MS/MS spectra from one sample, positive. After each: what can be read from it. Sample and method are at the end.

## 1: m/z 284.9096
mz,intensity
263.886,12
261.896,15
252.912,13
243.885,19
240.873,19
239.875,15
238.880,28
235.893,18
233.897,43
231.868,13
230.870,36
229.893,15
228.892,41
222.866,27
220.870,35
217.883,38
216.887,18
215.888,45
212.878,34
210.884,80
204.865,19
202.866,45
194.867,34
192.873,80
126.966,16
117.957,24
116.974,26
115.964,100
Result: Reads as inorganic or metal-containing ion. (p = 0.80). RT = 691 s

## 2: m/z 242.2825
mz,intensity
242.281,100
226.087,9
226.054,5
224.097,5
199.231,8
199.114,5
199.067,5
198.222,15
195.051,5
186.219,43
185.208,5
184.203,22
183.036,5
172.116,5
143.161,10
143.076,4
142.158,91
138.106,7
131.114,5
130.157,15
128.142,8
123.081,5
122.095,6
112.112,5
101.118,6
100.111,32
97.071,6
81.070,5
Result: Losses from the precursor: C4H8 to 186.219. Low-mass fragments fit 142.158 C9H20N+, 128.142 C8H18N+, 100.111 C6H14N+. RT = 840 s

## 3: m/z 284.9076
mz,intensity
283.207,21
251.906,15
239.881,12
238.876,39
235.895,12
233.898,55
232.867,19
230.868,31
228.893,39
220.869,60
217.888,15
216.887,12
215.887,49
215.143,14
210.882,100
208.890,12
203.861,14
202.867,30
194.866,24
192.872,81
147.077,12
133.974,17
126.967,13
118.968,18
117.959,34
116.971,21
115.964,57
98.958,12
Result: Reads as inorganic or metal-containing ion. A better scan would help confirm this. (p = 0.78). RT = 726 s

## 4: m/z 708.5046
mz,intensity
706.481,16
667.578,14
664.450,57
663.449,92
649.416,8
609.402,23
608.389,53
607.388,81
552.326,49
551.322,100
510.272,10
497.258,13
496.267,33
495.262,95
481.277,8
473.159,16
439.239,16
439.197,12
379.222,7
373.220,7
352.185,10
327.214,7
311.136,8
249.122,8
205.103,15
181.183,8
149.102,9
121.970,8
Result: Losses from the precursor: C2H7N to 663.449. Candidate ion formulas, none certain: C40H70NO9+ (score 0.37, explains 83%). RT = 694 s

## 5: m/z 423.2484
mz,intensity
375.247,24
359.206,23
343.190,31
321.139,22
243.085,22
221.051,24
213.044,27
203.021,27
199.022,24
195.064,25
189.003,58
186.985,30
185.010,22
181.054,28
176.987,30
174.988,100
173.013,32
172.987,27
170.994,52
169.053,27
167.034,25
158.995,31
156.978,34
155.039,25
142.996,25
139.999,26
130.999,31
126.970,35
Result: Losses from the precursor: CH4S to 375.247. Low-mass fragments fit 142.996 C5H3O5+. RT = 657 s

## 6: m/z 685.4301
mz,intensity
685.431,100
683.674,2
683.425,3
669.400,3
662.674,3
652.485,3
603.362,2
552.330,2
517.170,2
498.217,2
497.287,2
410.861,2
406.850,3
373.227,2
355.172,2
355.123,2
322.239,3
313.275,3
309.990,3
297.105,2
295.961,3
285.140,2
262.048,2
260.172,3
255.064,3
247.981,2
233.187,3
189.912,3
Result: Best ion formula, uncertain: C42H63NaO4P+. Another ion of the same compound would help confirm this. RT = 691 s

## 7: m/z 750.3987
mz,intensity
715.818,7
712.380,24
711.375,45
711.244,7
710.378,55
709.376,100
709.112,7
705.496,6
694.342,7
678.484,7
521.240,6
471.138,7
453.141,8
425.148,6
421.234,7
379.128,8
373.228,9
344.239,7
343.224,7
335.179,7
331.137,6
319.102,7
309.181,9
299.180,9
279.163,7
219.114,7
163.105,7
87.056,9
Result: Low-mass fragments fit 87.056 C3H7N2O+. Candidate ion formulas, none certain: C46H56NO8+ (score 0.12, explains 85%). RT = 794 s

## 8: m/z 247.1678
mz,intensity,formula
245.188,4,
189.115,4,C10H13N4+ (C2H6N2 lost)
165.114,12,C8H13N4+ (C4H6N2 lost)
149.090,5,
148.087,30,C8H10N3+ (C4H9N3 lost)
136.092,3,
125.091,11,
124.087,100,C6H10N3+ (C6H9N3 lost)
107.061,13,C6H7N2+ (C6H12N4 lost)
Result: Best ion formula, uncertain: C12H19N6+. (p = 0.74). RT = 841 s

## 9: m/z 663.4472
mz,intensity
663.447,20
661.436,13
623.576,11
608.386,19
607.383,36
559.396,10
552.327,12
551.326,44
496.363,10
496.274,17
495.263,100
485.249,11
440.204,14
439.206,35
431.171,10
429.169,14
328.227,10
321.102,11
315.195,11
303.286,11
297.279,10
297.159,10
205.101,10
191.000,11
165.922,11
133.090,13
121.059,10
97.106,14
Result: Composition C42H64O4P+; not identified further. A better scan would help confirm this. RT = 695 s

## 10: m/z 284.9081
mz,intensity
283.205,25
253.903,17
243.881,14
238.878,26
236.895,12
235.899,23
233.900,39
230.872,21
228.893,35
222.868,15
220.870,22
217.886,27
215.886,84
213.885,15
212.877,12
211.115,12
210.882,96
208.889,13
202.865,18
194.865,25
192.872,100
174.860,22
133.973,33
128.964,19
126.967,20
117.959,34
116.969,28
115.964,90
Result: Reads as inorganic or metal-containing ion. (p = 0.80). RT = 759 s

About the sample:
Source given for the study: environmental samples
MS platform: maXis
Preparation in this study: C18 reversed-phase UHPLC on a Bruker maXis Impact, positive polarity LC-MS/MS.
Setting: cave
Material: bacterial isolate
Dataset: Cave Bacteria Metabolic Profiling
